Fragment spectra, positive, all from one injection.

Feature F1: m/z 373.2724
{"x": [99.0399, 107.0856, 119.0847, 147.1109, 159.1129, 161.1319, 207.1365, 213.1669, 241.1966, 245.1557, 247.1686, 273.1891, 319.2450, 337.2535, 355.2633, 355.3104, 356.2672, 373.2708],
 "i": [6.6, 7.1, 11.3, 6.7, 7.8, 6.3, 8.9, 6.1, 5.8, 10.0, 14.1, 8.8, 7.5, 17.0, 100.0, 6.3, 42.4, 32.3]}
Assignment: The ion is C24H37O3+. Retention time: 192 s.

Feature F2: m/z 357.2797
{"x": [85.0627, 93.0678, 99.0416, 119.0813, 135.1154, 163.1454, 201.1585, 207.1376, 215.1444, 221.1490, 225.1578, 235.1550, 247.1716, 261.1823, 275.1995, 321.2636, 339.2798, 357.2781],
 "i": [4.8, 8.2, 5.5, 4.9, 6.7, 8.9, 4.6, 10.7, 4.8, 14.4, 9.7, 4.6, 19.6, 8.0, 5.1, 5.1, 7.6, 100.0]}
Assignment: The ion is C24H37O2+. This scan alone may not settle the call. Retention time: 197 s.

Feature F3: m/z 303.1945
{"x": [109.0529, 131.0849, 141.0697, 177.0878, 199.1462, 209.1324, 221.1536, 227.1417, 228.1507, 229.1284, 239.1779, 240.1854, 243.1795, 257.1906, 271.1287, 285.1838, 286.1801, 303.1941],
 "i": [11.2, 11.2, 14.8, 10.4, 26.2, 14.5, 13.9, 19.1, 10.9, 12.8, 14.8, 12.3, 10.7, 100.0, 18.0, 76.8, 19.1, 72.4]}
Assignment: The ion is C19H27O3+. Retention time: 178 s.

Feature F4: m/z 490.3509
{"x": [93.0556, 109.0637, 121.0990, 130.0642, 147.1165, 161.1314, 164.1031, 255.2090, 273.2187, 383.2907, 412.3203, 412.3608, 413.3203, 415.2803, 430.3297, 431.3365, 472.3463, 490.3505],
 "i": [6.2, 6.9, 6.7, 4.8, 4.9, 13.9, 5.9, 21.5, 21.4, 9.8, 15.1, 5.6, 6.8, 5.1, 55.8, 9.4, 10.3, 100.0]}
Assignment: C29H48NO5+; most likely C29H47NO5 as [M+H]+. No structure assigned. Class: Steroids and steroid derivatives. (p = 0.87). Retention time: 202 s.
Fragment ions: 490.3505 precursor | 431.3365 C27H45NO3+• | 430.3297 C27H44NO3+ (loss of C2H4O2) | 415.2803 C26H39O4+ (loss of C3H9NO) | 412.3203 C27H42NO2+ (loss of C2H6O3) | 383.2907 C26H39O2+ | 273.2187 C19H29O+ | 255.2090 C19H27+ | 161.1314 C12H17+ | 147.1165 C11H15+ | 130.0642 C9H8N+ | 109.0637 C7H9O+ | 93.0556 C6H7N+•
Chance of each structure for C29H47NO5 [M+H]+: CC(=O)OC1CC(CO)CNC12OC1CC3C4CCC5CC(O)CCC5(C)C4CCC3(C)C1C2C (in silico): 15% | CC(=O)OC1CCC2(C)C(CCC3C2CCC2(C)C3CC3OC4(NCC(CO)CC4O)C(C)C32)C1 (in silico): 3% | none of these: 82%

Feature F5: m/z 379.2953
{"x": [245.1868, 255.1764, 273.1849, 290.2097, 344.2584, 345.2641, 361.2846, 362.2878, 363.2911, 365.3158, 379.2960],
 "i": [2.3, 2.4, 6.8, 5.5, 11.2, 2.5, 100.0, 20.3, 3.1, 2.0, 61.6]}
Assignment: Losses from the precursor: H2O to 361.2846. Tentative formulas, best first: C22H39N2O3+, score 0.90. If right, neutral C22H38N2O3, [M+H]+. Assuming C22H39N2O3+: assigned ions: 361.2846 C22H37N2O2+, 290.2097 C18H28NO2+. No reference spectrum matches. Retention time: 194 s.

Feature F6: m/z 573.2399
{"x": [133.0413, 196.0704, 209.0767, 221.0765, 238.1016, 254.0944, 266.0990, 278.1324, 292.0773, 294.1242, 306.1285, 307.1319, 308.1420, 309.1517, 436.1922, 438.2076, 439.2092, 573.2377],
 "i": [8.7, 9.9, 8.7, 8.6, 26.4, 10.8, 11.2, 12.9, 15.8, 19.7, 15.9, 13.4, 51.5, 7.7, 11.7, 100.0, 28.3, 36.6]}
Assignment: C33H34FN2O6+; most likely C33H33FN2O6 as [M+H]+. No structure assigned. (p = 0.77). Retention time: 209 s.
Fragment ions: 573.2377 precursor | 306.1285 C20H17FNO+ | 278.1324 C19H17FN+ | 266.0990 C13H16NO5+ | 238.1016 C16H13FN+ | 221.0765 C7H13N2O6+

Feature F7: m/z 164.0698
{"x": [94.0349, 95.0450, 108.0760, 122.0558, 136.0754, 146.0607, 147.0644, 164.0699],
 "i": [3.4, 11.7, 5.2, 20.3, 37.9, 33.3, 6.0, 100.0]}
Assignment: The ion is C9H10NO2+. This scan alone may not settle the call. Retention time: 182 s.

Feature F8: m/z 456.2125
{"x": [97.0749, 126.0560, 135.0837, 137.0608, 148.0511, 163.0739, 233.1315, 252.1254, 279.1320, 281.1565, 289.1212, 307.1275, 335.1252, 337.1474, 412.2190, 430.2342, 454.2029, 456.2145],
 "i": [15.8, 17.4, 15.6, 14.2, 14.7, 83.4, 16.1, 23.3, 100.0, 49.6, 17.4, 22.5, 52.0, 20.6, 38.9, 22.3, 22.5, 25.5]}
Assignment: Losses from the precursor: CO2 to 412.2190. By mass alone: 97.0749 C5H9N2+. Formula: undetermined. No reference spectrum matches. Retention time: 180 s.

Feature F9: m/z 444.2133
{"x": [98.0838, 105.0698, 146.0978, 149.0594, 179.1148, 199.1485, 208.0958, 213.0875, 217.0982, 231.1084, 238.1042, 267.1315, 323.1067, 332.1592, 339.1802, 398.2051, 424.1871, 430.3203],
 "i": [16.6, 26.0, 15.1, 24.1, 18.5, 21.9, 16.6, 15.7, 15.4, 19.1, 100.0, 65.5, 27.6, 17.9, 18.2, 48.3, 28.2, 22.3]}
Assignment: Tentative composition C23H30N3O6+. Another ion of the same compound would help confirm this. (p = 0.54). Retention time: 176 s.
Fragment ions: 398.2051 C22H28N3O4+ (loss of CH2O2) | 339.1802 C21H25NO3+• | 332.1592 C17H22N3O4+ | 267.1315 C13H19N2O4+ | 238.1042 C12H16NO4+ | 217.0982 C17H13+ | 213.0875 C12H11N3O+• | 208.0958 C11H14NO3+ | 149.0594 C9H9O2+ | 105.0698 C8H9+

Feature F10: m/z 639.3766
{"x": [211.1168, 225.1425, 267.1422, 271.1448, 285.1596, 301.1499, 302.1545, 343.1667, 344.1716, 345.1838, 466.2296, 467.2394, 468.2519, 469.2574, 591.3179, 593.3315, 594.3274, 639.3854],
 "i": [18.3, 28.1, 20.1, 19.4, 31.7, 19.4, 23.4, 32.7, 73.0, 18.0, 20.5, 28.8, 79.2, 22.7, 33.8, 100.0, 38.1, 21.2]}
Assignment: C35H51N4O7+; most likely C35H50N4O7 as [M+H]+. No structure assigned. This scan alone may not settle the call. (p = 0.86). Retention time: 181 s.
Fragment ions: 594.3274 C34H46N2O7+• | 593.3315 C33H45N4O6+ (loss of C2H6O) | 468.2519 C22H36N4O7+• | 467.2394 C28H35O6+ | 466.2296 C26H32N3O5+ | 345.1838 C24H25O2+ | 344.1716 C22H22N3O+ | 343.1667 C24H23O2+ | 302.1545 C12H22N4O5+• | 271.1448 C21H19+ | 225.1425 C8H21N2O5+

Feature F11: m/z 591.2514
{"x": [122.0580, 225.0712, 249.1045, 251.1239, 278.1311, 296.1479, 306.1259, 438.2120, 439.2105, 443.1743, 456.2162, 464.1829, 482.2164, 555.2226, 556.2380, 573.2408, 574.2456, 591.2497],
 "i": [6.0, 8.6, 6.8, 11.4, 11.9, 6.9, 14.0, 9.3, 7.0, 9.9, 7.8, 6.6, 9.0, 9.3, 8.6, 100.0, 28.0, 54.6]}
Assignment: Tentative composition C33H36FN2O7+. This scan alone may not settle the call. Retention time: 189 s.

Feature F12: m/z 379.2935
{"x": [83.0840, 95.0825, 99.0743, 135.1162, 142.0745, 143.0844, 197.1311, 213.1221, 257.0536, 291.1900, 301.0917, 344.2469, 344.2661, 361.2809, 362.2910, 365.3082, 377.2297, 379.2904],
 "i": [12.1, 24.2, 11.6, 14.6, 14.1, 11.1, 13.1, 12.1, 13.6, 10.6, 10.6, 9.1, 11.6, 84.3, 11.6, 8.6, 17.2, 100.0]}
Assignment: Tentative composition C22H39N2O3+. This scan alone may not settle the call. (p = 0.84). Retention time: 196 s.
Fragment ions: 379.2904 precursor | 362.2910 C22H38N2O2+• | 361.2809 C22H37N2O2+ (loss of H2O) | 213.1221 C10H17N2O3+ | 197.1311 C15H17+ | 143.0844 C11H11+ | 135.1162 C10H15+ | 83.0840 C6H11+

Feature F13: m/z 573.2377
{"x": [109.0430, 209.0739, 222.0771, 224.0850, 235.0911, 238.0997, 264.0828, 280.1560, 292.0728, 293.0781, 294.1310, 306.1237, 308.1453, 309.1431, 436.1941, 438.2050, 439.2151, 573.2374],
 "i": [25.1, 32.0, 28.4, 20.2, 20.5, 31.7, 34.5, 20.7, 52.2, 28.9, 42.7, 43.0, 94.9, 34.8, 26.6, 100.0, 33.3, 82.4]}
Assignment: C33H34FN2O6+; most likely C33H33FN2O6 as [M+H]+. No structure assigned. (p = 0.75). Retention time: 208 s.
Fragment ions: 573.2374 precursor | 308.1453 C16H22NO5+ | 238.0997 C16H13FN+ | 224.0850 C15H11FN+ | 109.0430 C7H6F+

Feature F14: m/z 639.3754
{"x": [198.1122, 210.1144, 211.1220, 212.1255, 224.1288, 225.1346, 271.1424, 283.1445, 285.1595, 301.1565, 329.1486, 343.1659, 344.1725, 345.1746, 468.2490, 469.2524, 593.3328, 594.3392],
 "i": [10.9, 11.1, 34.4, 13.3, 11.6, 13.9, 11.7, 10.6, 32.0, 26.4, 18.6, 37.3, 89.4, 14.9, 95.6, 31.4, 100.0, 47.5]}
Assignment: C35H51N4O7+; most likely C35H50N4O7 as [M+H]+. No structure assigned. (p = 0.88). Retention time: 179 s.
Fragment ions: 593.3328 C33H45N4O6+ (loss of C2H6O) | 468.2490 C28H36O6+• | 344.1725 C22H22N3O+ | 343.1659 C24H23O2+ | 329.1486 C18H21N2O4+ | 301.1565 C22H21O+ | 285.1595 C17H21N2O2+ | 283.1445 C22H19+ | 271.1424 C16H19N2O2+ | 225.1346 C12H19NO3+• | 224.1288 C15H16N2+• | 211.1220 C14H15N2+ | 210.1144 C14H14N2+• | 198.1122 C10H16NO3+

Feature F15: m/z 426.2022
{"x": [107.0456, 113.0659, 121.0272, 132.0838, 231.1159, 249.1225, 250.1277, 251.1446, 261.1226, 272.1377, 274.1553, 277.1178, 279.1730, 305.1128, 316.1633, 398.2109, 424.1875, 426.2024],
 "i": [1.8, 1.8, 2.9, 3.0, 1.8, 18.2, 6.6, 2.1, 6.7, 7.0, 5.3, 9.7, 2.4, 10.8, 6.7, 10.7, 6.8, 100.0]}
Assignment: Tentative composition C23H28N3O5+. This scan alone may not settle the call. (p = 0.79). Retention time: 182 s.
Fragment ions: 426.2024 precursor | 316.1633 C17H22N3O3+ | 279.1730 C20H23O+ | 277.1178 C14H17N2O4+ | 274.1553 C20H20N+ | 272.1377 C15H18N3O2+ | 261.1226 C14H17N2O3+ | 249.1225 C13H17N2O3+ | 231.1159 C18H15+ | 121.0272 C7H5O2+

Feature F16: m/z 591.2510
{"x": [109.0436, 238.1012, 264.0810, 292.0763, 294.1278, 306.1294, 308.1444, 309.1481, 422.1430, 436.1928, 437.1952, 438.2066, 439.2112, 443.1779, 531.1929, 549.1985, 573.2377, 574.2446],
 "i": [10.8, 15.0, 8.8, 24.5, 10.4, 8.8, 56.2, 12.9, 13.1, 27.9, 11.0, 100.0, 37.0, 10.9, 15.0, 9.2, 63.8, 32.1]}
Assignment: C33H36FN2O7+; most likely C33H35FN2O7 as [M+H]+. No structure assigned. (p = 0.75). Retention time: 208 s.
Fragment ions: 574.2446 C33H35FN2O6+• | 573.2377 C33H34FN2O6+ (loss of H2O) | 549.1985 C30H30FN2O7+ (loss of C3H6) | 306.1294 C16H20NO5+ | 294.1278 C19H17FNO+ | 292.0763 C18H11FNO2+ | 264.0810 C17H11FNO+ | 238.1012 C16H13FN+ | 109.0436 C7H6F+

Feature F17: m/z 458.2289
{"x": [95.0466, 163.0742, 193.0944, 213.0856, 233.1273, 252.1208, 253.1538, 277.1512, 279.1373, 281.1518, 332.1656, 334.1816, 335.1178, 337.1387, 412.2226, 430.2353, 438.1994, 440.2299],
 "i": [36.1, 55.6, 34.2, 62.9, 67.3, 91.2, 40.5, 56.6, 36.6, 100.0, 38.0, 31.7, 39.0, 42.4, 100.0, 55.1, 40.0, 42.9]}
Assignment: Losses from the precursor: CH2O2 to 412.2226. Formula: undetermined. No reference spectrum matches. Retention time: 181 s.

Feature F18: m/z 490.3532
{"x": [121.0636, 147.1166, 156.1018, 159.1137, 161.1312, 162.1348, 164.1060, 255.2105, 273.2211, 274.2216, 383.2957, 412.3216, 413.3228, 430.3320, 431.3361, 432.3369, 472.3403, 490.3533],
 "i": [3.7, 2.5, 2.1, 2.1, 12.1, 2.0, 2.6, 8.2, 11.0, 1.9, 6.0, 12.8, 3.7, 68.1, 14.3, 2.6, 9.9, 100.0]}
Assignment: Losses from the precursor: H2O to 472.3403, C2H4O2 to 430.3320. By mass alone: 161.1312 C12H17+. Formula: undetermined. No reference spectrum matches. Retention time: 188 s.

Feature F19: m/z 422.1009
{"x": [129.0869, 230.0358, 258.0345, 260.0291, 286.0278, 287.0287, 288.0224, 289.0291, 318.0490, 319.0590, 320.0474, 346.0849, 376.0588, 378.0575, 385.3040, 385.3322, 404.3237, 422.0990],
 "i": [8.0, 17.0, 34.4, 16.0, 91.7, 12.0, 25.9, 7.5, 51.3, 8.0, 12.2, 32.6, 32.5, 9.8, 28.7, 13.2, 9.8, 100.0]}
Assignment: Tentative composition C20H21ClNO7+. Retention time: 206 s.

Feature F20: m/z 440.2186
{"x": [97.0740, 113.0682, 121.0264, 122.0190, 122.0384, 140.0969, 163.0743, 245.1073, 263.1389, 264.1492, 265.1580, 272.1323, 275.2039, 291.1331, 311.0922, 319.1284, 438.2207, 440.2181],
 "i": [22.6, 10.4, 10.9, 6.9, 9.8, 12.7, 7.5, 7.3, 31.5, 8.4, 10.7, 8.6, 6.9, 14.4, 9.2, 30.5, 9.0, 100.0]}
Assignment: Formula: undetermined. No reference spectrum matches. Retention time: 187 s.

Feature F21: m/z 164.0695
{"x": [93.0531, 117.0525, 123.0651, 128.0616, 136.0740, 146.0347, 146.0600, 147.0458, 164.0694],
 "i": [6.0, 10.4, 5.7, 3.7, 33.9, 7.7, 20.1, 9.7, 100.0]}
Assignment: C9H10NO2+; most likely C9H9NO2 as [M+H]+. No structure assigned. This scan alone may not settle the call. (p = 0.88). Retention time: 183 s.
Fragment ions: 164.0694 precursor | 146.0600 C9H8NO+ (loss of H2O) | 146.0347 C9H6O2+• | 136.0740 C8H10NO+ (loss of CO)

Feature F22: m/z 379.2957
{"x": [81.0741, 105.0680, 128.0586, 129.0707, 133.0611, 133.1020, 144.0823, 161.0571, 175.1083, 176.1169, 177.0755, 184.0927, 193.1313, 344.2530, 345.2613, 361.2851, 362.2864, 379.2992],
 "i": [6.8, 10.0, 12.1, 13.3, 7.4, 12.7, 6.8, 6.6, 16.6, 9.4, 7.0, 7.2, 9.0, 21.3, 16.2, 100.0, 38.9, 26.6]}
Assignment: Tentative composition C22H39N2O3+. This scan alone may not settle the call. Retention time: 193 s.

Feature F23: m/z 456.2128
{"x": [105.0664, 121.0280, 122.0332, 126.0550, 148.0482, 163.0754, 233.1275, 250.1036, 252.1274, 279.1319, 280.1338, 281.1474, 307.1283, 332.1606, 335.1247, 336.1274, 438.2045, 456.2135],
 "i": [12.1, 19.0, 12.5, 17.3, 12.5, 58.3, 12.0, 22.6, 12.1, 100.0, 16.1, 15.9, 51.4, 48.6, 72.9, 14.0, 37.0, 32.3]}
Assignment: By mass alone: 126.0550 C6H8NO2+, 122.0332 C5H4N3O+. Tentative formulas, best first: C19H35N3NaO6S+, score 0.11. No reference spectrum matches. Retention time: 180 s.

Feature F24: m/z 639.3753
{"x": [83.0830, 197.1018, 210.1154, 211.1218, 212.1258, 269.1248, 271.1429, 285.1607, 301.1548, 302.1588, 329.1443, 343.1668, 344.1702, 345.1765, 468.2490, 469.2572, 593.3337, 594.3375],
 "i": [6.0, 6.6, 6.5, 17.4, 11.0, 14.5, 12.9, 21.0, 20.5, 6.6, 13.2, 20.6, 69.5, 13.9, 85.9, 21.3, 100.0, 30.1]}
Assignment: C35H51N4O7+; most likely C35H50N4O7 as [M+H]+. No structure assigned. This scan alone may not settle the call. (p = 0.87). Retention time: 180 s.
Fragment ions: 469.2572 C28H37O6+ | 468.2490 C28H36O6+• | 344.1702 C19H24N2O4+• | 343.1668 C24H23O2+ | 285.1607 C22H21+ | 271.1429 C16H19N2O2+ | 269.1248 C16H17N2O2+ | 212.1258 C11H18NO3+ | 211.1218 C14H15N2+

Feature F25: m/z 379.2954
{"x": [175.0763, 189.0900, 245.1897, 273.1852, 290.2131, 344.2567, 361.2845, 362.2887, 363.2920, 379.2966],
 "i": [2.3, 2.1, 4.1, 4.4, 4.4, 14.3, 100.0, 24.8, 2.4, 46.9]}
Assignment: C22H39N2O3+; most likely C22H38N2O3 as [M+H]+. No structure assigned. (p = 0.80). Retention time: 194 s.
Fragment ions: 379.2966 precursor | 361.2845 C22H37N2O2+ (loss of H2O) | 344.2567 C22H34NO2+ (loss of H2O + NH3) | 245.1897 C17H25O+

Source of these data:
Organism: Homo sapiens
MS platform: maXis
Method: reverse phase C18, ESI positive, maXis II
Clinical group: healthy
Material: feces
Extract: methanol-water (1:1)
Data set: twin study
